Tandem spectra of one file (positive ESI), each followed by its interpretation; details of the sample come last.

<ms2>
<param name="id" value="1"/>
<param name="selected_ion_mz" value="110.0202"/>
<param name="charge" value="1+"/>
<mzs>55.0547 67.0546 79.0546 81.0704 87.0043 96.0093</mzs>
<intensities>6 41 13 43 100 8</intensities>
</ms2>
Reads as magnesium adduct ion (MgC2H4N3O+). A better scan would help confirm this. Eluted at 10.0 min.

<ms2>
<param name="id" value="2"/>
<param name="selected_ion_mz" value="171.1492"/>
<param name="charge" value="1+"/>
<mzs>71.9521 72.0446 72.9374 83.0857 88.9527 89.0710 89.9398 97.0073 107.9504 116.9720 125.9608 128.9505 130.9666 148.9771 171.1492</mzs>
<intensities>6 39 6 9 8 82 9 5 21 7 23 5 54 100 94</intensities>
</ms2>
Ion formula probably C9H19N2O+. Eluted at 9.9 min.

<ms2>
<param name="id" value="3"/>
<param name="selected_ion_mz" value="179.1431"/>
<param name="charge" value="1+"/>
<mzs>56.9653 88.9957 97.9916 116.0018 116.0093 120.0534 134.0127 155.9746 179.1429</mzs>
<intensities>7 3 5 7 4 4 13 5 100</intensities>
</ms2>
Ion formula probably C12H19O+. A better scan would help confirm this. Eluted at 9.9 min.

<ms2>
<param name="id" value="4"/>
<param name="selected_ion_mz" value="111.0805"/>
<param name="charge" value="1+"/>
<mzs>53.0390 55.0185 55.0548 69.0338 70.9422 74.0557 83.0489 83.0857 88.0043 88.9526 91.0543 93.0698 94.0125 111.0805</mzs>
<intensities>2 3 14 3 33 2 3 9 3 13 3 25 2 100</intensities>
<ion>"C4H5+ (loss of C3H6O)" "C3H3O+ (loss of C4H8)" "C4H7+ (loss of C3H4O)" "C4H5O+ (loss of C3H6)" "" "" "C5H7O+ (loss of C2H4)" "C6H11+ (loss of CO)" "" "" "" "C7H9+ (loss of H2O)" "" "C7H11O+ (precursor)"</ion>
</ms2>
The ion is C7H11O+. Eluted at 10.0 min.

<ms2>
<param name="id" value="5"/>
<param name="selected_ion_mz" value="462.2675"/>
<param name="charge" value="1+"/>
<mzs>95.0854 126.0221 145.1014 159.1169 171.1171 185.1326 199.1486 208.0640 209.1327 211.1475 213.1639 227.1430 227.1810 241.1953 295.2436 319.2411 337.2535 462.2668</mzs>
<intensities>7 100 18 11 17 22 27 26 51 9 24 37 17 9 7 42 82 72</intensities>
<ion>"C7H11+" "C2H8NO3S+" "C11H13+" "C12H15+" "C13H15+" "C14H17+" "C15H19+" "C7H14NO4S+" "C16H17+" "C16H19+" "C16H21+" "C16H19O+" "" "C18H25+" "" "C24H31+ (loss of C2H9NO4S)" "C24H33O+ (loss of C2H7NO3S)" "C26H40NO4S+ (precursor)"</ion>
</ms2>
Ion formula probably C26H40NO4S+. Eluted at 10.0 min.

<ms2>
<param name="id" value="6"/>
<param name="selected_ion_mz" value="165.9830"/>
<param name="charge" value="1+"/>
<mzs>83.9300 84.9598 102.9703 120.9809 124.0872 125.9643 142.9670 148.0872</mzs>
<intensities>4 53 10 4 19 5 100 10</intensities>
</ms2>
Reads as inorganic or metal-containing ion. Eluted at 10.1 min.

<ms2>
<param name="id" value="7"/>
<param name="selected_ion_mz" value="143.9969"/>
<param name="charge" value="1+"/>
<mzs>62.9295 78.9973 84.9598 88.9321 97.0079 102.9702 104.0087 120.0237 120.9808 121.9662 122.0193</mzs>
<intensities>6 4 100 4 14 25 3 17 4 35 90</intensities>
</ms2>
Reads as inorganic or metal-containing ion. A better scan would help confirm this. Eluted at 10.0 min.

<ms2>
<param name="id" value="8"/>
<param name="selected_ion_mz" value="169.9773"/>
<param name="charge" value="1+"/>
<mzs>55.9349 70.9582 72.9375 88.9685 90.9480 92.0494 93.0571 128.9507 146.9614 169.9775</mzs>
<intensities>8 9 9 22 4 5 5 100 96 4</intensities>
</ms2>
Reads as inorganic or metal-containing ion. Eluted at 10.1 min.

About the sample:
MS platform: Q Exactive
Study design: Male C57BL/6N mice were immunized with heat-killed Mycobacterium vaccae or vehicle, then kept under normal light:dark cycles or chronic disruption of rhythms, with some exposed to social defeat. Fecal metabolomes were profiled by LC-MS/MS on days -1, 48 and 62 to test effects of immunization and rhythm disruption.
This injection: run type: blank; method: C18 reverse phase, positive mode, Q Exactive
Data set: ONR Primary - Stool
Keywords: GNPS, stool, sleep, metabolomics
Accession: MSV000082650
